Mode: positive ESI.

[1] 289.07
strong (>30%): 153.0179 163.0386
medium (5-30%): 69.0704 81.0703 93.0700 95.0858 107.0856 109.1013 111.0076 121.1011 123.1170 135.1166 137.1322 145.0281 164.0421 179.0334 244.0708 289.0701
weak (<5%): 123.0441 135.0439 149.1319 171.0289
Fragments with one fitting formula: 111.0076 C5H3O3+, 107.0856 C8H11+, 95.0858 C7H11+, 93.0700 C7H9+, 81.0703 C6H9+, 69.0704 C5H9+. Retention 2.8 min.

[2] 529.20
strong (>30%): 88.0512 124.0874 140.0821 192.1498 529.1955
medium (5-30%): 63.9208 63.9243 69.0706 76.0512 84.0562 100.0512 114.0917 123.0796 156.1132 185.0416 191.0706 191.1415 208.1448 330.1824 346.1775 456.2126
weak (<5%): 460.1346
Fragments with one fitting formula: 156.1132 C7H14N3O+, 140.0821 C6H10N3O+, 124.0874 C6H10N3+, 114.0917 C6H12NO+, 84.0562 C3H6N3+. Retention 2.7 min.

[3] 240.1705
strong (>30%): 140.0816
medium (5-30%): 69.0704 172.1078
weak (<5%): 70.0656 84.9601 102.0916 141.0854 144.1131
Fragments with one fitting formula: 172.1078 C7H14N3O2+, 140.0816 C6H10N3O+, 69.0704 C5H9+. Retention 2.7 min.

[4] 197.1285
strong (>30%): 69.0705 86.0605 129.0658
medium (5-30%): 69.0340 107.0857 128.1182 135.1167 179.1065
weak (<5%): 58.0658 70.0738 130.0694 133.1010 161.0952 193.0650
Fragments with one fitting formula: 129.0658 C5H9N2O2+, 128.1182 C6H14N3+, 107.0857 C8H11+, 86.0605 C4H8NO+, 69.0705 C5H9+, 69.0340 C4H5O+. Retention 2.7 min.

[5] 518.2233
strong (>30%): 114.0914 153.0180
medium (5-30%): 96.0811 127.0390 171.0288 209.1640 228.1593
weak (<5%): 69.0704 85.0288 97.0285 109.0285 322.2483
Fragments with one fitting formula: 171.0288 C7H7O5+, 127.0390 C6H7O3+, 114.0914 C6H12NO+, 96.0811 C6H10N+. Retention 2.6 min.

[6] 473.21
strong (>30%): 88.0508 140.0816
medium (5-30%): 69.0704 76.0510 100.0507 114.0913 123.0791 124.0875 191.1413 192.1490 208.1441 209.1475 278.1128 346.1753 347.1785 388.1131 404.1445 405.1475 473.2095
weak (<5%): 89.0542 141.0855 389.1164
Fragments with one fitting formula: 140.0816 C6H10N3O+, 124.0875 C6H10N3+, 114.0913 C6H12NO+, 100.0507 C3H6N3O+, 69.0704 C5H9+. Retention 2.8 min.

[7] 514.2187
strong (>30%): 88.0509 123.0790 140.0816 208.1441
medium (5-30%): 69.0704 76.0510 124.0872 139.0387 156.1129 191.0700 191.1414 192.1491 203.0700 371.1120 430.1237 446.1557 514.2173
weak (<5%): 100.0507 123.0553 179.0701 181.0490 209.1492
Fragments with one fitting formula: 156.1129 C7H14N3O+, 140.0816 C6H10N3O+, 139.0387 C7H7O3+, 124.0872 C6H10N3+, 69.0704 C5H9+. Retention 2.8 min.

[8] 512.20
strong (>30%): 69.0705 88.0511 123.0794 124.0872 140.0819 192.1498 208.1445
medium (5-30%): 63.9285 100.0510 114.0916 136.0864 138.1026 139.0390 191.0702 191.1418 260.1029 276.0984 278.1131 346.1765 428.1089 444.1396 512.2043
Fragments with one fitting formula: 140.0819 C6H10N3O+, 139.0390 C7H7O3+, 138.1026 C7H12N3+, 124.0872 C6H10N3+, 114.0916 C6H12NO+, 100.0510 C3H6N3O+. Retention 2.7 min.

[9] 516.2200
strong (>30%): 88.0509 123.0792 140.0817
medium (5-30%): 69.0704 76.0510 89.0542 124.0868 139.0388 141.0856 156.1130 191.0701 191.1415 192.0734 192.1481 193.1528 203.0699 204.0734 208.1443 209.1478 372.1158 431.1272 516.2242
Fragments with one fitting formula: 156.1130 C7H14N3O+, 140.0817 C6H10N3O+, 139.0388 C7H7O3+, 124.0868 C6H10N3+, 69.0704 C5H9+. Retention 2.7 min.

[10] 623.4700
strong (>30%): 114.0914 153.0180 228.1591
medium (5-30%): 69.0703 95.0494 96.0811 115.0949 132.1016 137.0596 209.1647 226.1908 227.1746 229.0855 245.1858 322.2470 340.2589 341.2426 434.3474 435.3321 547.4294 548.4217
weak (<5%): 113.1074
Fragments with one fitting formula: 132.1016 C6H14NO2+, 114.0914 C6H12NO+, 96.0811 C6H10N+, 95.0494 C6H7O+, 69.0703 C5H9+. Retention 2.7 min.

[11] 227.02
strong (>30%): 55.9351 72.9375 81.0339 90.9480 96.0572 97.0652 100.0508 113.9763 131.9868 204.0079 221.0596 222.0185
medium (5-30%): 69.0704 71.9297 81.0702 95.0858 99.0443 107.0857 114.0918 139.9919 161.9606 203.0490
Fragments with one fitting formula: 99.0443 C5H7O2+, 81.0339 C5H5O+. Retention 2.7 min.

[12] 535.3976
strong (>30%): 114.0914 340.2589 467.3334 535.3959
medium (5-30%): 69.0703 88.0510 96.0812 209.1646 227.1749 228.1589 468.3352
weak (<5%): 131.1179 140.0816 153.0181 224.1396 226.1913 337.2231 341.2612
Fragments with one fitting formula: 114.0914 C6H12NO+, 96.0812 C6H10N+, 69.0703 C5H9+. Retention 2.6 min.

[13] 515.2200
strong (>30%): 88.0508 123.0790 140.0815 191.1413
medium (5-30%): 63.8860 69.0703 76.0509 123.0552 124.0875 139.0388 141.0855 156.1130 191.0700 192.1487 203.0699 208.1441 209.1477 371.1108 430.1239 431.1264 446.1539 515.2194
Fragments with one fitting formula: 156.1130 C7H14N3O+, 140.0815 C6H10N3O+, 139.0388 C7H7O3+, 124.0875 C6H10N3+, 123.0552 C6H7N2O+, 69.0703 C5H9+. Retention 2.8 min.

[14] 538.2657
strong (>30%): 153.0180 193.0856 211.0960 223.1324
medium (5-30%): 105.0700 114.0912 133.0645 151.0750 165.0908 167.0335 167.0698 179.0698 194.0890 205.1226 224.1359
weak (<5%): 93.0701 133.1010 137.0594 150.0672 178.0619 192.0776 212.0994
Fragments with one fitting formula: 133.0645 C9H9O+, 114.0912 C6H12NO+, 105.0700 C8H9+. Retention 2.6 min.

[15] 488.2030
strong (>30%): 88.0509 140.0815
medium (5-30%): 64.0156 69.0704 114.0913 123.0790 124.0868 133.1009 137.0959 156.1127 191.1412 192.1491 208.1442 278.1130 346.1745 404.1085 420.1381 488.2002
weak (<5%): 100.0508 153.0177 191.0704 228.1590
Fragments with one fitting formula: 140.0815 C6H10N3O+, 137.0959 C9H13O+, 124.0868 C6H10N3+, 114.0913 C6H12NO+, 69.0704 C5H9+. Retention 2.6 min.

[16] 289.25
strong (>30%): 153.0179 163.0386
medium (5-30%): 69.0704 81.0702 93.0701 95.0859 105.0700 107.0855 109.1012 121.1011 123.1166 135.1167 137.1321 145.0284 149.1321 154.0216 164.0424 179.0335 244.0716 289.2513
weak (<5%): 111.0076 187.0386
Fragments with one fitting formula: 137.1321 C10H17+, 123.1166 C9H15+, 109.1012 C8H13+, 95.0859 C7H11+, 81.0702 C6H9+, 69.0704 C5H9+. Retention 2.7 min.

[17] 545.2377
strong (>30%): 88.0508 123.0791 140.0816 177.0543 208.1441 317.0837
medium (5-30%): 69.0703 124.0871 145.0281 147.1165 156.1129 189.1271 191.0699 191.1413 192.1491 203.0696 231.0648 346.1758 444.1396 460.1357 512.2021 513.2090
Fragments with one fitting formula: 156.1129 C7H14N3O+, 147.1165 C11H15+, 140.0816 C6H10N3O+, 124.0871 C6H10N3+, 69.0703 C5H9+. Retention 2.8 min.

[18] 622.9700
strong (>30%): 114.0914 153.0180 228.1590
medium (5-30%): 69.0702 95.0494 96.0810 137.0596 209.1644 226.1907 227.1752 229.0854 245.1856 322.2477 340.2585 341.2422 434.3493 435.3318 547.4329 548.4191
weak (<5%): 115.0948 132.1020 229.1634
Fragments with one fitting formula: 114.0914 C6H12NO+, 96.0810 C6H10N+, 95.0494 C6H7O+, 69.0702 C5H9+. Retention 2.7 min.

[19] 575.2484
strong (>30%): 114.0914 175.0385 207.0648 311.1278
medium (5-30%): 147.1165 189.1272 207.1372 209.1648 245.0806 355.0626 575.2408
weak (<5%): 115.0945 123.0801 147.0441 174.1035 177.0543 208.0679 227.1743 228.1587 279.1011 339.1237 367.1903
Fragments with one fitting formula: 147.1165 C11H15+, 114.0914 C6H12NO+. Retention 2.8 min.

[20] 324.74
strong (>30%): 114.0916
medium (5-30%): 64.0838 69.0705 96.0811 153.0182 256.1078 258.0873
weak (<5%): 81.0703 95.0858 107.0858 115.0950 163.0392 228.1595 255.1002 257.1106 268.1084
Fragments with one fitting formula: 114.0916 C6H12NO+, 96.0811 C6H10N+. Retention 2.7 min.

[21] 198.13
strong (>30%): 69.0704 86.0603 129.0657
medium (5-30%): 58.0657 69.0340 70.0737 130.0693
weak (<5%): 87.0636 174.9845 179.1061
Fragments with one fitting formula: 69.0704 C5H9+, 58.0657 C3H8N+. Retention 2.8 min.

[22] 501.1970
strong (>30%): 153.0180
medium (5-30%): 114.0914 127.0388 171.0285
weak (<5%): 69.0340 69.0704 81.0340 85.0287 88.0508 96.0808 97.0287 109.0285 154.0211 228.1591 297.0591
Fragments with one fitting formula: 127.0388 C6H7O3+, 114.0914 C6H12NO+. Retention 2.7 min.

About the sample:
Organism or sample type: Euphorbiaceae
Acquired on: Q-Exactive Plus
Preparation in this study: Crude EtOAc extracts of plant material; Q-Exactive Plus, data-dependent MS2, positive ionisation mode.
Setting: New Caledonia
Extract: ethyl acetate
Material: plant crude extract
Method: Q-Exactive Plus, ddMS2, positive mode
Project: New Caledonian Euphorbiaceae part1
Accession: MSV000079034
